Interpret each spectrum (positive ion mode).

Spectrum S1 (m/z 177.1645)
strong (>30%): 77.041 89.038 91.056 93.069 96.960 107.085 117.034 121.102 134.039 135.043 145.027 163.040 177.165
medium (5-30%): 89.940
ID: Best ion formula, uncertain: C13H21+. Much of the strong signal is not assigned to this ion.

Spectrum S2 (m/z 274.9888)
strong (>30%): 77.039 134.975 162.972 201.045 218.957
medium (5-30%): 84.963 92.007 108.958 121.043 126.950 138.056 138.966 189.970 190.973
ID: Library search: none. Formula: undetermined.

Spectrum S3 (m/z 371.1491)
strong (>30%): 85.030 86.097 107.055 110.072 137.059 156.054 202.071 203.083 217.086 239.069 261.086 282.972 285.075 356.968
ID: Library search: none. Formula: undetermined. Fragments with one fitting formula: 86.097 C5H12N+.
